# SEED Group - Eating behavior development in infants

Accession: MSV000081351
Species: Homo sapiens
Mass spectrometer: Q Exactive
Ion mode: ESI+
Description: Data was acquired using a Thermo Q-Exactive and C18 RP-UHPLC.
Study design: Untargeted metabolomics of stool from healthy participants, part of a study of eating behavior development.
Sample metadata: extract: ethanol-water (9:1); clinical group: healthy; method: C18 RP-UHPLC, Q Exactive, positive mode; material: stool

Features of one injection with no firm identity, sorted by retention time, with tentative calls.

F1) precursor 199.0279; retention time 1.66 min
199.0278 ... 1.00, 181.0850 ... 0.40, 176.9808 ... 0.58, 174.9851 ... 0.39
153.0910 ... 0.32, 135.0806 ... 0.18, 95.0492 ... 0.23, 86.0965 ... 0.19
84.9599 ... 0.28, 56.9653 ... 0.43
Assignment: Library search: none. No confident formula. Small ions: 95.0492 C6H7O+.

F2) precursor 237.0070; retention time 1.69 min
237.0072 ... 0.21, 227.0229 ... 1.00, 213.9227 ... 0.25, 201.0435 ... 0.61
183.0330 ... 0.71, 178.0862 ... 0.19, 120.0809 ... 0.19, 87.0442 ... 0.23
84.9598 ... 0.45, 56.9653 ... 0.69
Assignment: Reads as calcium adduct ion (CaC9H9O5+).

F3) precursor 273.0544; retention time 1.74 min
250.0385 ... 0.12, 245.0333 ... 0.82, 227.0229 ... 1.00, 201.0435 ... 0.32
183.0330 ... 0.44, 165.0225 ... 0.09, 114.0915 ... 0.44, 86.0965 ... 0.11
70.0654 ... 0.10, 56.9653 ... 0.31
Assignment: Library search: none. No confident formula. Small ions: 114.0915 C6H12NO+, 70.0654 C4H8N+.

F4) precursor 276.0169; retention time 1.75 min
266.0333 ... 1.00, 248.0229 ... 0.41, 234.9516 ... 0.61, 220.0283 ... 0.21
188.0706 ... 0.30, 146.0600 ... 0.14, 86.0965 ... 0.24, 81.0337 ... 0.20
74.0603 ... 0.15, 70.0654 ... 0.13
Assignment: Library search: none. No confident formula. Precursor loses CO to 248.0229. Small ions: 81.0337 C5H5O+, 74.0603 C3H8NO+, 70.0654 C4H8N+.

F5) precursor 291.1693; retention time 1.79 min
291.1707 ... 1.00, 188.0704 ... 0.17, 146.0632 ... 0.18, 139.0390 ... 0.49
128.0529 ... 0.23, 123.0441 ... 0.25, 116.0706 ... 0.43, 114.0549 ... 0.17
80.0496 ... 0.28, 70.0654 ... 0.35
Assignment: Tentative composition C16H23N2O3+. A better scan would help confirm this.
Peaks: 70.0654 = C4H8N+ | 80.0496 = C5H6N+ | 114.0549 = C5H8NO2+ loss of C11H15NO | 116.0706 = C5H10NO2+ loss of C11H13NO | 123.0441 = C7H7O2+ loss of C9H16N2O | 139.0390 = C7H7O3+ loss of C9H16N2 | 188.0704 = C11H10NO2+ loss of C5H13NO | 291.1707 = precursor
Possible structures for C16H23N2O3 [M]+ (probability): O=C(O)C1CCCN1C(=O)CCCCC[n+]1ccccc1 (in silico): 0.11 | something else: 0.89

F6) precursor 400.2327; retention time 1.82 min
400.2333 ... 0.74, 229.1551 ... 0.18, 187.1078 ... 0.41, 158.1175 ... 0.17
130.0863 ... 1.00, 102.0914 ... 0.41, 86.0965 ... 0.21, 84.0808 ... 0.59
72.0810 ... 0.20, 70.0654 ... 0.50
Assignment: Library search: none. No confident formula. Small ions: 130.0863 C6H12NO2+, 86.0965 C5H12N+, 84.0808 C5H10N+, 72.0810 C4H10N+, 70.0654 C4H8N+.

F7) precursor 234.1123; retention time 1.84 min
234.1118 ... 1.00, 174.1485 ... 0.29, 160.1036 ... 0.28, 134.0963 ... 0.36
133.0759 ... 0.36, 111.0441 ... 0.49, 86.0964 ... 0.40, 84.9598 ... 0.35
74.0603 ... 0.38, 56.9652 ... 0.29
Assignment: Likely formula C13H15NO3 ([M+H]+, ion C13H16NO3+).
Peaks: 74.0603 = C3H8NO+ loss of C10H8O2 | 86.0964 = C5H12N+ loss of C8H4O3 | 111.0441 = C6H7O2+ loss of C7H9NO | 134.0963 = C9H12N+ loss of C4H4O3 | 234.1118 = precursor

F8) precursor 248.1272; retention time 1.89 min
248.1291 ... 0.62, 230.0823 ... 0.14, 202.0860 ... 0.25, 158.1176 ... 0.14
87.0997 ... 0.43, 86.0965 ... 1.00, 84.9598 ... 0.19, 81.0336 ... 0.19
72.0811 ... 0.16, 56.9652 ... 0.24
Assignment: Tentative composition C14H18NO3+.
Peaks: 72.0811 = C4H10N+ loss of C10H8O3 | 81.0336 = C5H5O+ loss of C9H13NO2 | 86.0965 = C5H12N+ loss of C9H6O3 | 202.0860 = C12H12NO2+ loss of C2H6O | 248.1291 = precursor

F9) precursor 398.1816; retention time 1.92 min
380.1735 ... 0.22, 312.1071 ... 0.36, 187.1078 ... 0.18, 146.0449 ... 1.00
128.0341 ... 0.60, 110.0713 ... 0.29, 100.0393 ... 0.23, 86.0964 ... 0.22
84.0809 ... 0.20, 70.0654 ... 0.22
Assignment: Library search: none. No confident formula. Small ions: 128.0341 C5H6NO3+, 100.0393 C4H6NO2+, 86.0964 C5H12N+, 84.0809 C5H10N+, 70.0654 C4H8N+.

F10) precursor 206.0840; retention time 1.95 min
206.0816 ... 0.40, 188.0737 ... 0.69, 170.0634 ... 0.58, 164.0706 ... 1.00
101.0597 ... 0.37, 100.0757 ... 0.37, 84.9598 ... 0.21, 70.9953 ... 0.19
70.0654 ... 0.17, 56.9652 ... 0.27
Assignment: Tentative composition C8H16NO3S+. The call may need more than this one scan.
Peaks: 70.0654 = C4H8N+ loss of C4H8O3S | 70.9953 = C3H3S+ loss of C5H13NO3 | 100.0757 = C5H10NO+ loss of C3H6O2S | 101.0597 = C5H9O2+ loss of C3H7NOS | 170.0634 = C8H12NOS+ loss of 2 H2O | 188.0737 = C8H14NO2S+ loss of H2O

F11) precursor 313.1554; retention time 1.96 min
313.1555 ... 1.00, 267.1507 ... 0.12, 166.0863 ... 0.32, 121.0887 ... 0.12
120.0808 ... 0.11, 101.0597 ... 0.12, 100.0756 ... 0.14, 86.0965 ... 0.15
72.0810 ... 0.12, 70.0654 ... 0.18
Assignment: Tentative composition C18H21N2O3+. A better scan would help confirm this.
Peaks: 70.0654 = C4H8N+ | 72.0810 = C4H10N+ | 86.0965 = C5H12N+ | 100.0756 = C5H10NO+ | 101.0597 = C5H9O2+ | 120.0808 = C8H10N+ loss of C10H11NO3 | 166.0863 = C9H12NO2+ loss of C9H9NO | 313.1555 = precursor

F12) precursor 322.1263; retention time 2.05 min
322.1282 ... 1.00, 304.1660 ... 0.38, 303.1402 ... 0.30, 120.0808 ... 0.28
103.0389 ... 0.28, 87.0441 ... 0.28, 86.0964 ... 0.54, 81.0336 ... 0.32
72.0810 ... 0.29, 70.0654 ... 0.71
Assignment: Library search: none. No confident formula. Small ions: 120.0808 C8H10N+, 103.0389 C4H7O3+, 87.0441 C4H7O2+, 86.0964 C5H12N+, 81.0336 C5H5O+, 72.0810 C4H10N+, 70.0654 C4H8N+.

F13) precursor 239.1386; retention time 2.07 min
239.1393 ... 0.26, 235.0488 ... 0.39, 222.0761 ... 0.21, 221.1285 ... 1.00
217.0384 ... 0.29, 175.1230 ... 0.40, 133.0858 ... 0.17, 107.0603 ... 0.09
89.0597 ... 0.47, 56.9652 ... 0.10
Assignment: Likely formula C12H18N2O3 ([M+H]+, ion C12H19N2O3+). Class: Carboxylic acids and derivatives.
Peaks: 107.0603 = C6H7N2+ loss of C6H12O3 | 175.1230 = C11H15N2+ loss of CH2O2 + H2O | 221.1285 = C12H17N2O2+ loss of H2O | 239.1393 = precursor

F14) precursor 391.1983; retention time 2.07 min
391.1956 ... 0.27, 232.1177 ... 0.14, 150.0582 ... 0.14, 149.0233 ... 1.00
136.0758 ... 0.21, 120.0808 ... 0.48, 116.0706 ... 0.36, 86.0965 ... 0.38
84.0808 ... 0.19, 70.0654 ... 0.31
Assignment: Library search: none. Candidate ion formulas, none certain: C19H27N4O5+ (85% of fragment height). Small ions: 136.0758 C8H10NO+, 120.0808 C8H10N+, 116.0706 C5H10NO2+, 86.0965 C5H12N+, 84.0808 C5H10N+, 70.0654 C4H8N+.

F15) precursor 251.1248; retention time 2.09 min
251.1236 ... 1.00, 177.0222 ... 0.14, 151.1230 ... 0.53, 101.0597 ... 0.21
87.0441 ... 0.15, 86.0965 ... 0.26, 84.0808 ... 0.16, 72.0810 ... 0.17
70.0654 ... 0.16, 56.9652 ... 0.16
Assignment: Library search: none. No confident formula. Small ions: 101.0597 C5H9O2+, 87.0441 C4H7O2+, 86.0965 C5H12N+, 84.0808 C5H10N+, 72.0810 C4H10N+, 70.0654 C4H8N+.

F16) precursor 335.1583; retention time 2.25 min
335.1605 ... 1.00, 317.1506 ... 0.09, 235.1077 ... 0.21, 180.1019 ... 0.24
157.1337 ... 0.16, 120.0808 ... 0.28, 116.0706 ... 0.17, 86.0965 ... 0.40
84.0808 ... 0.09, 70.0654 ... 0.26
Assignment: Likely formula C17H22N2O5 ([M+H]+, ion C17H23N2O5+). Class: Carboxylic acids and derivatives.
Peaks: 70.0654 = C4H8N+ | 84.0808 = C5H10N+ | 86.0965 = C5H12N+ | 116.0706 = C5H10NO2+ | 120.0808 = C8H10N+ | 157.1337 = C8H17N2O+ loss of C9H6O4 | 180.1019 = C10H14NO2+ loss of C7H9NO3 | 235.1077 = C12H15N2O3+ loss of C5H8O2 | 317.1506 = C17H21N2O4+ loss of H2O | 335.1605 = precursor

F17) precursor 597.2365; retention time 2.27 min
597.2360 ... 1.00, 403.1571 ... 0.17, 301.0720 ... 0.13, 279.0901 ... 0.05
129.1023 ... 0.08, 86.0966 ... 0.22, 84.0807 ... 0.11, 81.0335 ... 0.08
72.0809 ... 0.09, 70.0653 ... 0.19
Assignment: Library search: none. No confident formula. Small ions: 129.1023 C6H13N2O+, 86.0966 C5H12N+, 84.0807 C5H10N+, 72.0809 C4H10N+, 70.0653 C4H8N+.

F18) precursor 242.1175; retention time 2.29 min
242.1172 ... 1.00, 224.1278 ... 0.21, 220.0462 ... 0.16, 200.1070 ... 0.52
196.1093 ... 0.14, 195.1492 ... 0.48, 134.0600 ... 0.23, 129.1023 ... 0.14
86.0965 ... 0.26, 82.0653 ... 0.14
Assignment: The ion is C15H16NO2+.

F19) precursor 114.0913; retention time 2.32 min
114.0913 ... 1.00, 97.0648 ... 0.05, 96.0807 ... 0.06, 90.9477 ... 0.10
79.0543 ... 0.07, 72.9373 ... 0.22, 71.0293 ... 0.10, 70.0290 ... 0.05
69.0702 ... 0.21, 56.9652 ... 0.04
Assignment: The ion is C6H12NO+.

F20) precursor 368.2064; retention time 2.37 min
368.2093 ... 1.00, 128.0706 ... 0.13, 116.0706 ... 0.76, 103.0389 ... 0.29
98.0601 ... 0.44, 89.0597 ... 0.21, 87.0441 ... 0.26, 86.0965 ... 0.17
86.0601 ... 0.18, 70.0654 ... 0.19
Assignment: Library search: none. Candidate ion formulas, none certain: C19H30NO6+ (94% of fragment height). Assuming C19H30NO6+: main product ions: 103.0389 C4H7O3+, 89.0597 C4H9O2+, 87.0441 C4H7O2+.

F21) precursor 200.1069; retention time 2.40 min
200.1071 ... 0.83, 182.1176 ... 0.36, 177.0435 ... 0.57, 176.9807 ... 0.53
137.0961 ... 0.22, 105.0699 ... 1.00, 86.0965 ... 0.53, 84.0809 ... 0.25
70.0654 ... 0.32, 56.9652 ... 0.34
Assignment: Tentative composition C13H14NO+.

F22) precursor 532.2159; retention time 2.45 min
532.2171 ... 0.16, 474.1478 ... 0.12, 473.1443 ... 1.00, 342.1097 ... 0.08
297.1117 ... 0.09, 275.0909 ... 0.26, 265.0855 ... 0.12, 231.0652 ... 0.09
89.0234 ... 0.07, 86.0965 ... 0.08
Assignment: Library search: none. Candidate ion formulas, none certain: C27H34NO10+ (94% of fragment height). Precursor loses C3H9N to 473.1443. Small ions: 89.0234 C3H5O3+, 86.0965 C5H12N+.

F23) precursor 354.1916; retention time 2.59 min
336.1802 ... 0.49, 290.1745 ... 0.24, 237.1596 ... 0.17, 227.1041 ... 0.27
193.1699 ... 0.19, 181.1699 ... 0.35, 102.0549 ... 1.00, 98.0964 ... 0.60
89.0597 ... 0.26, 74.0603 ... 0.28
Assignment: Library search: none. No confident formula. Precursor loses H2O to 336.1802, CH2O2 + H2O to 290.1745. Small ions: 102.0549 C4H8NO2+, 98.0964 C6H12N+, 89.0597 C4H9O2+, 74.0603 C3H8NO+.

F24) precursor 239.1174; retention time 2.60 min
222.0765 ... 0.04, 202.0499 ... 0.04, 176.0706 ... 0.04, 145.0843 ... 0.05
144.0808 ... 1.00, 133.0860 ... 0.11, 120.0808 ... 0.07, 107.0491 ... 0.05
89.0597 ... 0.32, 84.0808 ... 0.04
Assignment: Tentative composition C15H15N2O+.
Peaks: 107.0491 = C7H7O+ loss of C8H8N2 | 120.0808 = C8H10N+ loss of C7H5NO | 144.0808 = C10H10N+ loss of C5H5NO
Possible structures for C15H14N2O [M+H]+ (probability): O=c1ccccn1CCc1c[nH]c2ccccc12 (in silico): 0.11 | 1-[2-(1H-indol-3-yl)ethyl]pyrrole-2-carbaldehyde, O=Cc1cccn1CCc1c[nH]c2ccccc12: 0.05 | something else: 0.84

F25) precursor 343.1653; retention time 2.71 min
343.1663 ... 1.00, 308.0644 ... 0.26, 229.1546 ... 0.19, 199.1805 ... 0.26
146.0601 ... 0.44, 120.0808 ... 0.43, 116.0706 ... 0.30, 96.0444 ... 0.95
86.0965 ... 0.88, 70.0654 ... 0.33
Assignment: Tentative composition C19H23N2O4+. Another ion of the same compound would help confirm this.
Peaks: 70.0654 = C4H8N+ | 86.0965 = C5H12N+ | 96.0444 = C5H6NO+ | 116.0706 = C5H10NO2+ | 120.0808 = C8H10N+ | 146.0601 = C9H8NO+ loss of C10H15NO3 | 343.1663 = precursor

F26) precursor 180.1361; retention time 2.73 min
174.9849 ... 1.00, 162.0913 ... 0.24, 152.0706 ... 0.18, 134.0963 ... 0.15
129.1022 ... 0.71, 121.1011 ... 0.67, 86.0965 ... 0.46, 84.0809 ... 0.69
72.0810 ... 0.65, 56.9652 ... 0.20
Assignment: Tentative composition C9H19NNaO+. Another ion of the same compound would help confirm this.

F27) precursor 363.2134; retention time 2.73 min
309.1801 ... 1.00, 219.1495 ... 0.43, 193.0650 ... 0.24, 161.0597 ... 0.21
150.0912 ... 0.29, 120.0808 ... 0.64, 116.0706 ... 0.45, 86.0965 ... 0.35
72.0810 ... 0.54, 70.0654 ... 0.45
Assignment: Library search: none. Candidate ion formulas, none certain: C16H31N2O7+ (87% of fragment height). Small ions: 120.0808 C8H10N+, 116.0706 C5H10NO2+, 86.0965 C5H12N+, 72.0810 C4H10N+, 70.0654 C4H8N+.

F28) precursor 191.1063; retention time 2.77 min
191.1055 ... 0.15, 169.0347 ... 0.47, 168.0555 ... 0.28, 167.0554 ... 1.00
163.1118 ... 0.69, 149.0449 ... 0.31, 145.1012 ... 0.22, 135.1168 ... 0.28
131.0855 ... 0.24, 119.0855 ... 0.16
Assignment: The ion is C12H15O2+. Some main peaks are unassigned, so the spectrum may be mixed.

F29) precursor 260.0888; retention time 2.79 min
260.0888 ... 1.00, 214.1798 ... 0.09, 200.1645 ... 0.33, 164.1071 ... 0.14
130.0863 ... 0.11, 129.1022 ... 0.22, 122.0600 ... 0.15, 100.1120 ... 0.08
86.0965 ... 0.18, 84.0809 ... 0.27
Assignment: Likely formula C12H15NO4 ([M+Na]+, ion C12H15NNaO4+). Another ion of the same compound would help confirm this.
Peaks: 84.0809 = C5H10N+ loss of C7H5NaO4 | 86.0965 = C5H12N+ loss of C7H3NaO4 | 122.0600 = C7H8NO+ loss of C5H7NaO3 | 130.0863 = C6H12NO2+ loss of C6H3NaO2 | 164.1071 = C10H14NO+ loss of C2HNaO3 | 260.0888 = precursor

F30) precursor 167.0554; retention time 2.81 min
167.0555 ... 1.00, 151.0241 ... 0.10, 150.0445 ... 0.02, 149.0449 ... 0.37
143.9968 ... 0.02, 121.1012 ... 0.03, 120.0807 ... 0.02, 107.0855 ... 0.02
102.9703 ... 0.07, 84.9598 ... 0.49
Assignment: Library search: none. No confident formula. Precursor loses H2O to 149.0449.

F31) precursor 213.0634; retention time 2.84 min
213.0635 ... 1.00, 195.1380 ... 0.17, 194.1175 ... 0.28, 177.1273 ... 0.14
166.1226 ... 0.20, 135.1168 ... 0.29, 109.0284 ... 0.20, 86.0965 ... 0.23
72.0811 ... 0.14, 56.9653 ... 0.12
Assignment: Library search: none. No confident formula. Small ions: 72.0811 C4H10N+.

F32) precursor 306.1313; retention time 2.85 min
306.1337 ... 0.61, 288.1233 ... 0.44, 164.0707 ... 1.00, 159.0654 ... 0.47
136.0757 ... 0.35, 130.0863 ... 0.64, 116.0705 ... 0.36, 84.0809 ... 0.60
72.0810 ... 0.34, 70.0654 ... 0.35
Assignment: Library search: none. Candidate ion formulas, none certain: C14H21NNaO5+ (79% of fragment height). Small ions: 130.0863 C6H12NO2+, 116.0705 C5H10NO2+, 84.0809 C5H10N+, 72.0810 C4H10N+, 70.0654 C4H8N+.

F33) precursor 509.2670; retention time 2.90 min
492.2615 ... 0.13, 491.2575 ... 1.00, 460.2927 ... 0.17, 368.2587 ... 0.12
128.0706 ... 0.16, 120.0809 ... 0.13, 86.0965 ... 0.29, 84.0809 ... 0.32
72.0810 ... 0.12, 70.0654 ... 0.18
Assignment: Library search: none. Candidate ion formulas, none certain: C26H41N2O6S+ (95% of fragment height). The first would be C26H40N2O6S as [M+H]+. Assuming C26H41N2O6S+: peaks explained: 491.2575 C26H39N2O5S+, 368.2587 C24H34NO2+, 128.0706 C6H10NO2+, 120.0809 C8H10N+, 86.0965 C5H12N+, 84.0809 C5H10N+, 72.0810 C4H10N+, 70.0654 C4H8N+. Precursor loses H2O to 491.2575.

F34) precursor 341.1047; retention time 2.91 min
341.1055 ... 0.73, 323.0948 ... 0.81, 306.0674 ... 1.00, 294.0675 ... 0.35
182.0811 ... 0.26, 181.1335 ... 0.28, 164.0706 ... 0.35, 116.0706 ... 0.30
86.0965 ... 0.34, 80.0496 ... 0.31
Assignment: Tentative composition C19H18ClN2O2+.
Peaks: 80.0496 = C5H6N+ | 86.0965 = C5H12N+ | 116.0706 = C5H10NO2+ | 164.0706 = C9H10NO2+ loss of C10H8ClN | 294.0675 = C18H13ClNO+ loss of CH5NO | 306.0674 = C19H13ClNO+ loss of H2O + NH3 | 323.0948 = C19H16ClN2O+ loss of H2O | 341.1055 = precursor
Possible structures for C19H17ClN2O2 [M+H]+ (probability): O=C1Cc2cccnc2C(=C2CCNCC2O)c2ccc(Cl)cc21 (in silico): 0.14 | something else: 0.86
